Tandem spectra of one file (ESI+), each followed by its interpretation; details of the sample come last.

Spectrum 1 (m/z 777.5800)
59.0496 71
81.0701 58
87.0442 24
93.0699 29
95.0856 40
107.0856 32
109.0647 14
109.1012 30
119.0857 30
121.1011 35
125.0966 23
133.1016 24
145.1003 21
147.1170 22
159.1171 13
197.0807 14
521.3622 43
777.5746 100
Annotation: By mass alone: 159.1171 C12H15+, 119.0857 C9H11+, 109.1012 C8H13+, 107.0856 C8H11+, 95.0856 C7H11+, 93.0699 C7H9+, 87.0442 C4H7O2+, 81.0701 C6H9+, 59.0496 C3H7O+. Observed at 7.4 min.

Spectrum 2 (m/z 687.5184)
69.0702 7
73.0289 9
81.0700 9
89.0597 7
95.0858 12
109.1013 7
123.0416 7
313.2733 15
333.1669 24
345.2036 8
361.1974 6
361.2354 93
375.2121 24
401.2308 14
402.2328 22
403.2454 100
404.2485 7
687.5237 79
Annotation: By mass alone: 109.1013 C8H13+, 95.0858 C7H11+, 89.0597 C4H9O2+, 81.0700 C6H9+, 73.0289 C3H5O2+, 69.0702 C5H9+. Observed at 7.5 min.

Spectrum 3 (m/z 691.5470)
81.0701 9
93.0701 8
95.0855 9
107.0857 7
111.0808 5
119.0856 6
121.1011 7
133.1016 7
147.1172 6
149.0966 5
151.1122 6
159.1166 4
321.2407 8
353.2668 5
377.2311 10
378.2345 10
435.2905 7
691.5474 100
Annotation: Best ion formula, uncertain: C40H76NaO7+. A better scan would help confirm this. Observed at 7.5 min.
Peak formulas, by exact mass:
  m/z 691.5474 C40H76NaO7+ precursor
  m/z 159.1166 C12H15+
  m/z 151.1122 C10H15O+
  m/z 149.0966 C10H13O+
  m/z 119.0856 C9H11+
  m/z 111.0808 C7H11O+
  m/z 107.0857 C8H11+
  m/z 95.0855 C7H11+
  m/z 93.0701 C7H9+
  m/z 81.0701 C6H9+

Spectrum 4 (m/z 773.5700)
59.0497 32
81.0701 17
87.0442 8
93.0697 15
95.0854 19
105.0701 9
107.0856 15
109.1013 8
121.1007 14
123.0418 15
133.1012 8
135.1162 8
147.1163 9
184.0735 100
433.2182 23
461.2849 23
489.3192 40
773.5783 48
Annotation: By mass alone: 109.1013 C8H13+, 107.0856 C8H11+, 105.0701 C8H9+, 95.0854 C7H11+, 93.0697 C7H9+, 87.0442 C4H7O2+, 81.0701 C6H9+, 59.0497 C3H7O+. Observed at 7.5 min.

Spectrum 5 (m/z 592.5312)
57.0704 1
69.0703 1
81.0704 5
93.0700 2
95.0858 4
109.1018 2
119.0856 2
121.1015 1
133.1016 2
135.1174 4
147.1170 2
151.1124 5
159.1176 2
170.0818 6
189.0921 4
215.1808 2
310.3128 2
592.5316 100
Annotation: Best ion formula, uncertain: C35H71NNaO4+. This ion alone may not settle the call. Observed at 7.5 min.
Peak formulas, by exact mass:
  m/z 592.5316 C35H71NNaO4+ precursor
  m/z 215.1808 C16H23+
  m/z 159.1176 C12H15+
  m/z 151.1124 C10H15O+
  m/z 119.0856 C9H11+
  m/z 109.1018 C8H13+
  m/z 95.0858 C7H11+
  m/z 93.0700 C7H9+
  m/z 81.0704 C6H9+
  m/z 69.0703 C5H9+
  m/z 57.0704 C4H9+

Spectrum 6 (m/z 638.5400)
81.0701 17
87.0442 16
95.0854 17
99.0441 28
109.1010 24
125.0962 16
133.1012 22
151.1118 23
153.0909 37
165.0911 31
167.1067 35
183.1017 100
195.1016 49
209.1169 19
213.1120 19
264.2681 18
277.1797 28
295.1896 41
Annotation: By mass alone: 109.1010 C8H13+, 95.0854 C7H11+, 87.0442 C4H7O2+, 81.0701 C6H9+. Observed at 7.5 min.

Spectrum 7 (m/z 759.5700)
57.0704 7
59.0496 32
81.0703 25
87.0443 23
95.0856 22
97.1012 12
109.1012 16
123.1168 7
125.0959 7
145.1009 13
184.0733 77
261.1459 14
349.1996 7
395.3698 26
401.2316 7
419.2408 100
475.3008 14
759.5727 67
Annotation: By mass alone: 123.1168 C9H15+, 109.1012 C8H13+, 97.1012 C7H13+, 95.0856 C7H11+, 87.0443 C4H7O2+, 81.0703 C6H9+, 59.0496 C3H7O+, 57.0704 C4H9+. Observed at 7.5 min.

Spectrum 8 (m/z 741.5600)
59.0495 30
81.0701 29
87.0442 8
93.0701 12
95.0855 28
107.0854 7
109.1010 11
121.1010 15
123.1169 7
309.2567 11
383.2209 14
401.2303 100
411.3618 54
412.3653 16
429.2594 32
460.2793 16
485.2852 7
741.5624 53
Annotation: By mass alone: 123.1169 C9H15+, 109.1010 C8H13+, 107.0854 C8H11+, 95.0855 C7H11+, 93.0701 C7H9+, 87.0442 C4H7O2+, 81.0701 C6H9+, 59.0495 C3H7O+. Observed at 7.5 min.

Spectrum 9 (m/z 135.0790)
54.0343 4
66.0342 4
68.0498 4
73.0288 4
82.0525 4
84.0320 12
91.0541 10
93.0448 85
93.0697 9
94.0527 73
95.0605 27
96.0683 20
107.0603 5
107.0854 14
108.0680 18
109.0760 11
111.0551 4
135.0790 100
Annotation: Mass differences fit HCN to 108.0680, CO to 107.0854, C2H2O to 93.0697. By mass alone: 107.0854 C8H11+, 107.0603 C6H7N2+, 95.0605 C5H7N2+, 93.0697 C7H9+, 93.0448 C5H5N2+, 91.0541 C7H7+, 68.0498 C4H6N+. Observed at 7.5 min.

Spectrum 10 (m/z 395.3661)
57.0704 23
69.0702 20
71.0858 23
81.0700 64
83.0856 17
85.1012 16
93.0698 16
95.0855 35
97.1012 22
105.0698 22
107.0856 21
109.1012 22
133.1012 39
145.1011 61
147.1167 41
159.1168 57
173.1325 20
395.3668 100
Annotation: By mass alone: 173.1325 C13H17+, 159.1168 C12H15+, 109.1012 C8H13+, 107.0856 C8H11+, 105.0698 C8H9+, 97.1012 C7H13+, 95.0855 C7H11+, 93.0698 C7H9+, 85.1012 C6H13+, 83.0856 C6H11+, 81.0700 C6H9+, 71.0858 C5H11+, 69.0702 C5H9+, 57.0704 C4H9+. Observed at 7.5 min.

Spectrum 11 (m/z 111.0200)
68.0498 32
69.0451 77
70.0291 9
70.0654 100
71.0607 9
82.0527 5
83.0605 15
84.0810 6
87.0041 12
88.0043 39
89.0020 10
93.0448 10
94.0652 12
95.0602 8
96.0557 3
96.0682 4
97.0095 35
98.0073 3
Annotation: No confident match or formula. Observed at 7.5 min.

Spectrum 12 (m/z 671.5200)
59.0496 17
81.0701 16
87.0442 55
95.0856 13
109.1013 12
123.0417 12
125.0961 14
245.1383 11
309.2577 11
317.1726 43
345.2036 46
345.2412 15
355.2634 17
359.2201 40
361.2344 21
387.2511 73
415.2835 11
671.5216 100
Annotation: By mass alone: 109.1013 C8H13+, 95.0856 C7H11+, 87.0442 C4H7O2+, 81.0701 C6H9+, 59.0496 C3H7O+. Observed at 7.6 min.

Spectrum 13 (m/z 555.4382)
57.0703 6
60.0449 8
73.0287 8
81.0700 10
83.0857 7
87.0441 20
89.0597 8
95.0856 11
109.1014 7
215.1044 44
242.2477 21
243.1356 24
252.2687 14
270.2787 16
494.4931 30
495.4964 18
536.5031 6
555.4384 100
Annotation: By mass alone: 109.1014 C8H13+, 95.0856 C7H11+, 89.0597 C4H9O2+, 87.0441 C4H7O2+, 83.0857 C6H11+, 81.0700 C6H9+, 73.0287 C3H5O2+, 60.0449 C2H6NO+, 57.0703 C4H9+. Possible markers: 89.0597 (polyethylene glycol unit). Observed at 7.6 min.

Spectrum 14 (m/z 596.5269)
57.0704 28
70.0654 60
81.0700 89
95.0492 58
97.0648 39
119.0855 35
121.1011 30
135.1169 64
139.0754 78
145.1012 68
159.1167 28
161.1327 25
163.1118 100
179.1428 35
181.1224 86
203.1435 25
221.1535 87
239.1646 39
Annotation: Formula candidates: C36H70NO5+ 0.47. By mass alone: 161.1327 C12H17+, 159.1167 C12H15+, 119.0855 C9H11+, 81.0700 C6H9+, 70.0654 C4H8N+, 57.0704 C4H9+. Possible markers: 70.0654 (proline immonium). Observed at 7.6 min.

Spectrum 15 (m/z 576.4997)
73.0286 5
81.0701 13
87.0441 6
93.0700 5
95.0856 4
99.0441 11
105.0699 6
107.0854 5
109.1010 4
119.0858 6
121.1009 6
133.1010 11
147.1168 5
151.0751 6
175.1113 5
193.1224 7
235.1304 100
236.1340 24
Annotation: Best ion formula, uncertain: C34H67NNaO4+. A better scan would help confirm this. Observed at 7.6 min.
Peak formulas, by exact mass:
  m/z 235.1304 C12H20NaO3+
  m/z 193.1224 C12H17O2+
  m/z 175.1113 C12H15O+
  m/z 151.0751 C9H11O2+
  m/z 119.0858 C9H11+
  m/z 109.1010 C8H13+
  m/z 107.0854 C8H11+
  m/z 105.0699 C8H9+
  m/z 99.0441 C5H7O2+
  m/z 93.0700 C7H9+
  m/z 87.0441 C4H7O2+
  m/z 81.0701 C6H9+
  m/z 73.0286 C3H5O2+

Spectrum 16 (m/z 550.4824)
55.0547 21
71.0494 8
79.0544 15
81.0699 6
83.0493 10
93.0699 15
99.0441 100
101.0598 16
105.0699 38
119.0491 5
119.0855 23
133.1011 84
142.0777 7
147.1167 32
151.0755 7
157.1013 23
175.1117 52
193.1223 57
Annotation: Formula candidates: C34H64NO4+ 0.81. If C34H64NO4+: fragments: 193.1223 C12H17O2+, 175.1117 C12H15O+, 157.1013 C12H13+, 151.0755 C9H11O2+, 119.0855 C9H11+, 119.0491 C8H7O+, 105.0699 C8H9+, 101.0598 C5H9O2+, 99.0441 C5H7O2+, 93.0699 C7H9+, 83.0493 C5H7O+, 81.0699 C6H9+, 79.0544 C6H7+, 71.0494 C4H7O+, 55.0547 C4H7+. Observed at 7.6 min.

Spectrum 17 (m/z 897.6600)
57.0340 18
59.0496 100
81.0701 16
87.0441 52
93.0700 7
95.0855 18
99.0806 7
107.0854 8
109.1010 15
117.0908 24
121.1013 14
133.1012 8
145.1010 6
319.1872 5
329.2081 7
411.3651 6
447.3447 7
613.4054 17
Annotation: By mass alone: 109.1010 C8H13+, 107.0854 C8H11+, 95.0855 C7H11+, 93.0700 C7H9+, 87.0441 C4H7O2+, 81.0701 C6H9+, 59.0496 C3H7O+, 57.0340 C3H5O+. Observed at 7.6 min.

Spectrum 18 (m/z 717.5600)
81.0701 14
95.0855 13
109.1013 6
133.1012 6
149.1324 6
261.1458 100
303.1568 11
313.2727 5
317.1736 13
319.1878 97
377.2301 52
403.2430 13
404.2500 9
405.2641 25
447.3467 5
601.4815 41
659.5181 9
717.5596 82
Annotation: By mass alone: 149.1324 C11H17+, 109.1013 C8H13+, 95.0855 C7H11+, 81.0701 C6H9+. Observed at 7.6 min.

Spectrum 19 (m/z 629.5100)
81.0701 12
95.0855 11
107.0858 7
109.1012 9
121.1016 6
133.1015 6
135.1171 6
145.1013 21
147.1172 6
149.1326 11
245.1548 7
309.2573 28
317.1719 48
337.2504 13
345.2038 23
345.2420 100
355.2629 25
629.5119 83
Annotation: Formula candidates: C35H69N2O7+ 0.38. By mass alone: 149.1326 C11H17+, 109.1012 C8H13+, 107.0858 C8H11+, 95.0855 C7H11+, 81.0701 C6H9+. Observed at 7.6 min.

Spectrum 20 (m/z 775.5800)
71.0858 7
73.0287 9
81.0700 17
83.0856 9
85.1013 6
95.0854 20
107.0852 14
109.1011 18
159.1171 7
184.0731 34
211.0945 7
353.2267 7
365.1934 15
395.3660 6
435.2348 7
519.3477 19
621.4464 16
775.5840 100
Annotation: By mass alone: 159.1171 C12H15+, 109.1011 C8H13+, 107.0852 C8H11+, 95.0854 C7H11+, 85.1013 C6H13+, 83.0856 C6H11+, 81.0700 C6H9+, 73.0287 C3H5O2+, 71.0858 C5H11+. Observed at 7.6 min.

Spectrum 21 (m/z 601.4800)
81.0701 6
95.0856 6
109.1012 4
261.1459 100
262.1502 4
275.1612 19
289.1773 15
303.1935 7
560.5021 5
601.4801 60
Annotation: Formula candidates: C33H65N2O7+ 0.11. By mass alone: 95.0856 C7H11+, 81.0701 C6H9+. Observed at 7.6 min.

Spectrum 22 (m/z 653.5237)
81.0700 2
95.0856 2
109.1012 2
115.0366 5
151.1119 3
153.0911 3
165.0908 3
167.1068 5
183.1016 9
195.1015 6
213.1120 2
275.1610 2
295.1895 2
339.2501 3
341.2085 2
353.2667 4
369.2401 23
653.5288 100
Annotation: By mass alone: 109.1012 C8H13+, 95.0856 C7H11+, 81.0700 C6H9+. Observed at 7.6 min.

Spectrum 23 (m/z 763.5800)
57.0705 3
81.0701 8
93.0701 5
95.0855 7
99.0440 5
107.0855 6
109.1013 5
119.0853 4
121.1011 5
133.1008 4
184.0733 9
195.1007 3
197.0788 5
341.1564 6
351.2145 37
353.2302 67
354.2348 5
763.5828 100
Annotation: By mass alone: 119.0853 C9H11+, 109.1013 C8H13+, 107.0855 C8H11+, 95.0855 C7H11+, 93.0701 C7H9+, 81.0701 C6H9+. Observed at 7.6 min.

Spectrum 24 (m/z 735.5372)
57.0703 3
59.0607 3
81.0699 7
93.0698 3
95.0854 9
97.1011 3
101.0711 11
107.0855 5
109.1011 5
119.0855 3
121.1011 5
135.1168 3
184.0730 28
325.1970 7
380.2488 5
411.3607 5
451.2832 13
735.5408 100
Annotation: By mass alone: 119.0855 C9H11+, 109.1011 C8H13+, 107.0855 C8H11+, 101.0711 C4H9N2O+, 97.1011 C7H13+, 95.0854 C7H11+, 93.0698 C7H9+, 81.0699 C6H9+, 59.0607 C2H7N2+, 57.0703 C4H9+. Observed at 7.6 min.

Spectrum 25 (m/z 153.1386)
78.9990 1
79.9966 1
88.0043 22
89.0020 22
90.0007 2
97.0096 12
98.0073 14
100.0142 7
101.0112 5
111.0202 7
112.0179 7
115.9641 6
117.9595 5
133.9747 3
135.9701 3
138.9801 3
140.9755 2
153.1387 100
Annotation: Best ion formula, uncertain: C9H17N2+. A better scan would help confirm this. Observed at 7.7 min.

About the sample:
Organism: Homo sapiens
MS platform: Q Exactive
Study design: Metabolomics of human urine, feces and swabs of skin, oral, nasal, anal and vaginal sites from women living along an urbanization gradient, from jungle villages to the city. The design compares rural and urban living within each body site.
This injection: method: C18 positive ESI, Q Exactive; material: feces; clinical group: healthy; extract: ethanol-water (9:1)
Data set: Amerindians UrbanizationGradient
